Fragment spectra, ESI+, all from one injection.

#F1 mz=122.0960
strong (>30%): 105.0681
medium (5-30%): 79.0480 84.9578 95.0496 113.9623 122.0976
Ion formula C8H12N+; adduct and structure open. This scan alone may not settle the call. Retention time: 1.6 min.

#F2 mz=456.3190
strong (>30%): 84.0798 [C5H10N+] 129.1021 [C6H13N2O+] 197.1291 [C10H17N2O2+] 197.1658 229.1563 261.1242 341.2541 [C17H33N4O3+ loss of C5H9NO2] 456.3174 [C22H42N5O5+ (precursor)]
medium (5-30%): 101.1067 [C5H13N2+] 116.0692 154.0733 [C7H10N2O2+•] 183.1491 [C10H19N2O+] 313.2615 [C21H33N2+ loss of CH9N3O5] 342.2549
C22H42N5O5+; most likely C22H41N5O5 as [M+H]+. No structure assigned. Retention time: 1.4 min.

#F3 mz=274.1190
strong (>30%): 130.0644 [C9H8N+ loss of C5H8N2O3]
medium (5-30%): 84.0840 87.0993 110.0714 [C5H8N3+ loss of C9H8O3] 129.0699 [C10H9+ loss of C4H7N3O3] 131.0680 143.0718 192.0597 212.1234 246.1207 256.1066 [C14H14N3O2+ loss of H2O] 257.1532 261.0539
weak (<5%): 128.0777
C14H16N3O3+; most likely C14H15N3O3 as [M+H]+. No structure assigned. Retention time: 1.5 min.

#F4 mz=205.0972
strong (>30%): 120.0803 177.1027 [C10H13N2O+ loss of CO] 205.0975 [C11H13N2O2+ (precursor)]
medium (5-30%): 91.0545 [C7H7+ loss of C4H6N2O2] 103.0527 [C8H7+ loss of C3H6N2O2] 114.0431 130.0655 [C9H8N+ loss of C2H5NO2] 131.0466 132.0808 [C9H10N+ loss of C2H3NO2] 133.0833 148.0736 149.0784 160.0725 188.0681
Tentatively O=C1CNC(=O)C(Cc2ccccc2)N1 or a related isomer (C11H12N2O2, [M+H]+). Retention time: 1.3 min.
Possible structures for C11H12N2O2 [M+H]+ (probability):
- 0.55 O=C1CNC(=O)C(Cc2ccccc2)N1
- 0.45 something else

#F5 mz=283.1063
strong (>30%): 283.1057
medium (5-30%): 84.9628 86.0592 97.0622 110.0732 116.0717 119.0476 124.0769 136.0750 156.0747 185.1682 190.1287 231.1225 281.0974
Best ion formula, uncertain: C14H16N2NaO3+. This ion alone may not settle the call. Retention time: 1.4 min.

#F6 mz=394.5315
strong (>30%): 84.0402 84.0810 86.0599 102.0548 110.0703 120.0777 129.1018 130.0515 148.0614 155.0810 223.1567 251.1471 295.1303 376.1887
Low-mass fragments fit 102.0548 C4H8NO2+, 86.0599 C4H8NO+, 84.0810 C5H10N+. Retention time: 1.3 min.

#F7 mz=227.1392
strong (>30%): 227.1393 [C11H19N2O3+ (precursor)]
medium (5-30%): 86.0954 [C5H12N+ loss of C6H7NO3] 170.0693 [C7H10N2O3+•] 199.1450 [C10H19N2O2+ loss of CO]
weak (<5%): 86.0595 [C4H8NO+ loss of C7H11NO2] 114.0538 [C5H8NO2+ loss of C6H11NO] 114.0907 [C6H12NO+ loss of C5H7NO2] 136.1090 143.0820 [C6H11N2O2+ loss of C5H8O] 153.1373 [C9H17N2+ loss of C2H2O3] 169.0594 [C7H9N2O3+ loss of C4H10] 181.1361 197.1655 209.1270 [C11H17N2O2+ loss of H2O]
Tentatively cyclo(L-Leu-L-4-Hyp), CC(C)CC1NC(=O)C2CC(O)CN2C1=O or a related isomer (C11H18N2O3, [M+H]+). Retention time: 1.6 min.
Possible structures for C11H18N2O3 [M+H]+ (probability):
- 0.08 CCC(C)C1NC(=O)C2CC(O)CN2C1=O
- 0.06 cyclo(L-Leu-L-4-Hyp), CC(C)CC1NC(=O)C2CC(O)CN2C1=O
- 0.86 something else

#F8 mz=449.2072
strong (>30%): 104.0502 [C7H6N+] 116.0693 [C5H10NO2+] 130.0830 175.1043 185.0929 [C11H11N3+•] 203.1032 [C8H15N2O4+] 247.1113 [C10H19N2O3S+] 316.1328
medium (5-30%): 86.0957 [C5H12N+] 105.0532 141.0658 [C6H9N2O2+] 167.0822 [C8H11N2O2+] 248.1120 334.1515 [C17H22N2O5+•]
Likely CSCCC(NC(=O)C(NC(=O)C(N)C(C)O)C(C)O)C(=O)N1CCCC1C(=O)O or a close isomer (C18H32N4O7S, [M+H]+). Class: Carboxylic acids and derivatives. Retention time: 1.6 min.
Possible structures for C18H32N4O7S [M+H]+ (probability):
- 0.74 CSCCC(NC(=O)C(NC(=O)C(N)C(C)O)C(C)O)C(=O)N1CCCC1C(=O)O
- 0.26 something else

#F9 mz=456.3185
strong (>30%): 84.0797 [C5H10N+] 129.1011 [C6H13N2O+] 197.1654 [C11H21N2O+] 229.1528 [C11H21N2O3+] 261.1220 341.2565 456.3195 [C22H42N5O5+ (precursor)]
medium (5-30%): 86.0970 [C5H12N+] 116.0686 127.0865 [C6H11N2O+] 183.1486 [C10H19N2O+] 197.1279 [C10H17N2O2+] 215.1388 [C10H19N2O3+] 342.2576
C22H42N5O5+; most likely C22H41N5O5 as [M+H]+. No structure assigned. Retention time: 1.4 min.

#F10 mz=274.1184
strong (>30%): 130.0645 [C9H8N+ loss of C5H8N2O3]
medium (5-30%): 103.0518 110.0744 120.0778 131.0665 186.0946 231.1090 259.1065 274.1207 [C14H16N3O3+ (precursor)]
weak (<5%): 76.0390 [C2H6NO2+ loss of C12H10N2O] 134.0611 200.1429 215.0684 [C13H11O3+ loss of CH5N3] 223.1069
C14H16N3O3+; most likely C14H15N3O3 as [M+H]+. No structure assigned. Retention time: 1.5 min.

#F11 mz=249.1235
strong (>30%): 91.0528 [C7H7+ loss of C6H10N2O3] 120.0791 203.1166 [C12H15N2O+ loss of CH2O2] 231.1179 249.1220 [C13H17N2O3+ (precursor)]
medium (5-30%): 92.0554 95.0638 143.0706 [C7H11O3+ loss of C6H6N2] 146.0605 [C9H8NO+ loss of C4H9NO2] 156.0790 [C11H10N+ loss of C2H7NO3] 175.0853 [C10H11N2O+ loss of C3H6O2] 176.0927 187.0888 221.1276 [C12H17N2O2+ loss of CO]
C13H17N2O3+; most likely C13H16N2O3 as [M+H]+. No structure assigned. Retention time: 1.4 min.
Possible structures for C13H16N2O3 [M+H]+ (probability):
- 0.20 5-benzyl-3-(2-hydroxypropyl)imidazolidine-2,4-dione, CC(O)CN1C(=O)NC(Cc2ccccc2)C1=O
- 0.80 something else

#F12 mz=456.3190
strong (>30%): 84.0796 [C5H10N+] 129.1016 [C6H13N2O+] 229.1554 [C11H21N2O3+] 261.1234 341.2544 [C17H33N4O3+ loss of C5H9NO2] 456.3160 [C22H42N5O5+ (precursor)]
medium (5-30%): 86.0946 116.0713 [C5H10NO2+] 136.0756 [C8H10NO+] 183.1518 197.1279 [C10H17N2O2+] 197.1676 228.1689 [C11H22N3O2+] 342.2581
C22H42N5O5+; most likely C22H41N5O5 as [M+H]+. No structure assigned. Retention time: 1.4 min.

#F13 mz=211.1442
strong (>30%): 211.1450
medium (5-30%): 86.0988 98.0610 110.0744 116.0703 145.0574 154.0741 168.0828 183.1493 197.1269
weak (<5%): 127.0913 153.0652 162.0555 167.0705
Tentatively Cyclo(proline-leucine), CC(C)CC1NC(=O)C2CCCN2C1=O or a related isomer (C11H18N2O2, [M+H]+). Retention time: 1.6 min.

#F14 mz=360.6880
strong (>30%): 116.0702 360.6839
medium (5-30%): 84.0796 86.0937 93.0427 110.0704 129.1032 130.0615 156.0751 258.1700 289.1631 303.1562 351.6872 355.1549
Low-mass fragments fit 116.0702 C5H10NO2+, 84.0796 C5H10N+. Retention time: 1.6 min.

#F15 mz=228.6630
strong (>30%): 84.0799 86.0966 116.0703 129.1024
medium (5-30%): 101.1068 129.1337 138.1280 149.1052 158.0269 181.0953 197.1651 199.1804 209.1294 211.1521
No confident match or formula. Retention time: 1.3 min.

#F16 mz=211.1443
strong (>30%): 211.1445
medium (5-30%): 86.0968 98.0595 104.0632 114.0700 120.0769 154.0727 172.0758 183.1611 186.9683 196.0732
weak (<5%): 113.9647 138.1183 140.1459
C11H19N2O2+; most likely C11H18N2O2 as [M+H]+. No structure assigned. Retention time: 1.6 min.

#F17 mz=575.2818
strong (>30%): 217.1328 [C13H17N2O+] 245.1322 [C19H17+] 331.1569 [C8H23N6O8+] 428.2138 575.2825 [C27H39N6O8+ (precursor)]
medium (5-30%): 98.0563 106.0513 [C6H6N2+•] 120.0783 171.0811 [C12H11O+] 216.0957 217.0849 [C13H13O3+] 226.1185 [C10H16N3O3+] 234.1055 375.1484 [C14H23N4O8+]
Best ion formula, uncertain: C27H39N6O8+. Retention time: 1.6 min.
Possible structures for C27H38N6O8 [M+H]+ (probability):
- 0.29 NC(=O)CCC(NC(=O)C1CCCN1C(=O)C1CCCN1C(=O)C(N)Cc1ccccc1)C(=O)NC(CO)C(=O)O
- 0.71 something else

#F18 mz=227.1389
strong (>30%): 84.0794 [C5H10N+ loss of C6H9NO3] 86.0945 116.0702 [C5H10NO2+ loss of C6H9NO] 129.1010 [C6H13N2O+ loss of C5H6O2] 227.1394 [C11H19N2O3+ (precursor)]
medium (5-30%): 130.1072 136.1103 157.1337 [C8H17N2O+ loss of C3H2O2] 170.0683 183.1516 197.1613 199.1415 210.1618 213.1644
C11H19N2O3+; most likely C11H18N2O3 as [M+H]+. No structure assigned. This scan alone may not settle the call. Retention time: 1.5 min.
Possible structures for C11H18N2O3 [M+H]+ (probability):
- 0.10 cyclo(L-Leu-L-4-Hyp), CC(C)CC1NC(=O)C2CC(O)CN2C1=O
- 0.05 cyclo(2-Hydroxy-Pro-Leu), CC(C)CC1NC(=O)C2(O)CCCN2C1=O
- 0.85 something else

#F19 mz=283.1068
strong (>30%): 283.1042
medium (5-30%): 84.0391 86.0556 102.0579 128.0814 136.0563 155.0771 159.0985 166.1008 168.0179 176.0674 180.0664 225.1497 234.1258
Best ion formula, uncertain: C14H16N2NaO3+. This ion alone may not settle the call. Much of the strong signal is not assigned to this ion. Retention time: 1.3 min.

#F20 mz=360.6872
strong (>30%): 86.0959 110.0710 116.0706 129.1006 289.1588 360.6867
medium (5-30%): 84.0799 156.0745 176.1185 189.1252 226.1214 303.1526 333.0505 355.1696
Low-mass fragments fit 116.0706 C5H10NO2+, 86.0959 C5H12N+, 84.0799 C5H10N+. Retention time: 1.6 min.

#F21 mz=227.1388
strong (>30%): 227.1387 [C11H19N2O3+ (precursor)]
medium (5-30%): 84.0788 86.0590 [C4H8NO+ loss of C7H11NO2] 86.0956 [C5H12N+ loss of C6H7NO3] 199.1435 [C10H19N2O2+ loss of CO]
weak (<5%): 101.1061 [C5H13N2+ loss of C6H6O3] 114.0546 [C5H8NO2+ loss of C6H11NO] 114.0909 [C6H12NO+ loss of C5H7NO2] 116.0687 120.0811 129.1034 136.1082 153.1373 [C9H17N2+ loss of C2H2O3] 170.0699
Tentatively cyclo(L-Leu-L-4-Hyp), CC(C)CC1NC(=O)C2CC(O)CN2C1=O or a related isomer (C11H18N2O3, [M+H]+). Class: Carboxylic acids and derivatives. Retention time: 1.6 min.
Possible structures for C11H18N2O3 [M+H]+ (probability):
- 0.08 CCC(C)C1NC(=O)C2CC(O)CN2C1=O
- 0.06 cyclo(L-Leu-L-4-Hyp), CC(C)CC1NC(=O)C2CC(O)CN2C1=O
- 0.86 something else

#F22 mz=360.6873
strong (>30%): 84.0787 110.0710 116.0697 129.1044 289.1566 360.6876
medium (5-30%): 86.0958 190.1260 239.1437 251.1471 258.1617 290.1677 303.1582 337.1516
Low-mass fragments fit 116.0697 C5H10NO2+, 86.0958 C5H12N+. Retention time: 1.6 min.

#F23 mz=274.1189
strong (>30%): 130.0656 [C9H8N+ loss of C5H8N2O3]
medium (5-30%): 86.0932 120.0802 129.1077 131.0693 159.0939 170.0592 [C11H8NO+ loss of C3H8N2O2] 202.0966 [C11H12N3O+ loss of C3H4O2] 205.1022 216.0878 220.1534 232.1141 259.1073 274.1214
C14H16N3O3+; most likely C14H15N3O3 as [M+H]+. No structure assigned. Retention time: 1.5 min.

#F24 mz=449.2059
strong (>30%): 104.0528 [C4H10NS+] 116.0694 [C5H10NO2+] 130.0872 157.0980 175.1101 185.0932 [C11H11N3+•] 203.1018 [C8H15N2O4+] 227.1419 [C16H19O+] 247.1108 [C10H19N2O3S+] 316.1319 [C13H22N3O4S+ loss of C5H11NO3] 317.1365
medium (5-30%): 117.0750 141.0701 [C11H9+] 334.1452
Likely CSCCC(NC(=O)C(NC(=O)C(N)C(C)O)C(C)O)C(=O)N1CCCC1C(=O)O or a close isomer (C18H32N4O7S, [M+H]+). Class: Carboxylic acids and derivatives. Retention time: 1.6 min.
Possible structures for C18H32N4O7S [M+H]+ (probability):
- 0.75 CSCCC(NC(=O)C(NC(=O)C(N)C(C)O)C(C)O)C(=O)N1CCCC1C(=O)O
- 0.25 something else

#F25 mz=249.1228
strong (>30%): 91.0534 [C7H7+ loss of C6H10N2O3] 120.0795 203.1160 [C12H15N2O+ loss of CH2O2] 231.1131 [C13H15N2O2+ loss of H2O] 232.1140 249.1242 [C13H17N2O3+ (precursor)]
medium (5-30%): 86.0934 92.0554 110.0699 158.1005 160.1109 [C11H14N+ loss of C2H3NO3] 175.0853 [C10H11N2O+ loss of C3H6O2] 205.1000 221.1187
C13H17N2O3+; most likely C13H16N2O3 as [M+H]+. No structure assigned. Retention time: 1.4 min.
Possible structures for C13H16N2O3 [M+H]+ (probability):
- 0.05 5-benzyl-3-(2-hydroxypropyl)imidazolidine-2,4-dione, CC(O)CN1C(=O)NC(Cc2ccccc2)C1=O
- 0.05 3-benzyl-6-(2-hydroxyethyl)piperazine-2,5-dione, O=C1NC(Cc2ccccc2)C(=O)NC1CCO
- 0.90 something else

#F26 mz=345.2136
strong (>30%): 86.0950 [C5H12N+] 143.1174 [C7H15N2O+] 171.1103 175.1077 [C7H15N2O3+ loss of C8H14N2O2] 189.1232 [C8H17N2O3+ loss of C7H12N2O2]
medium (5-30%): 75.0554 [C2H7N2O+] 84.0439 [C4H6NO+] 110.0701 [C5H8N3+] 129.1009 [C6H13N2O+] 211.1418 [C11H19N2O2+ loss of C4H10N2O3] 247.1112 270.1804 [C13H24N3O3+ loss of C2H5NO2] 277.0258 333.0236
Best ion formula, uncertain: C15H29N4O5+. This scan alone may not settle the call. Retention time: 1.3 min.

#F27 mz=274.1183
strong (>30%): 130.0643 [C9H8N+ loss of C5H8N2O3]
medium (5-30%): 86.0958 110.0742 120.0793 131.0683 132.0807 [C9H10N+ loss of C5H6N2O3] 231.1124 [C13H15N2O2+ loss of HNCO] 249.1171 259.1039 274.1177 [C14H16N3O3+ (precursor)]
weak (<5%): 110.0550 215.0850 228.1059 233.1440
C14H16N3O3+; most likely C14H15N3O3 as [M+H]+. No structure assigned. Retention time: 1.6 min.

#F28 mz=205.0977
strong (>30%): 120.0804 205.0967 [C11H13N2O2+ (precursor)]
medium (5-30%): 91.0519 114.0404 121.0842 131.0510 132.0801 [C9H10N+ loss of C2H3NO2] 148.0755 [C9H10NO+ loss of C2H3NO] 160.0705 177.1023 [C10H13N2O+ loss of CO] 178.1094
weak (<5%): 146.0591 188.0735
C11H13N2O2+; most likely C11H12N2O2 as [M+H]+. No structure assigned. This scan alone may not settle the call. Retention time: 1.3 min.
Possible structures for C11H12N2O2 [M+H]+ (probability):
- 0.38 O=C1CNC(=O)C(Cc2ccccc2)N1
- 0.03 5-benzyl-1,3-diazinane-4,6-dione, O=C1NCNC(=O)C1Cc1ccccc1
- 0.59 something else

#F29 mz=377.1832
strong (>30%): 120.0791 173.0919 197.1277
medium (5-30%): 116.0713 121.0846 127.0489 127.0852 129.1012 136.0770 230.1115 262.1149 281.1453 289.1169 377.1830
Low-mass fragments fit 116.0713 C5H10NO2+. Retention time: 1.3 min.

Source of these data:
Study organism: Homo sapiens
Acquired on: maXis
Study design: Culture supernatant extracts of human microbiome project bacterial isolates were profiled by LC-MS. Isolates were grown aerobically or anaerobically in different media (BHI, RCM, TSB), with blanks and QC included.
Run details: strain: Lactobacillus gasseri EX336960VC01; setting: anaerobic; method: C18 reverse phase, positive ESI, maXis Impact HD; extract: SPE, 100% methanol elution; medium: brain heart infusion broth; material: culture supernatant
Dataset: HMP cultures full set
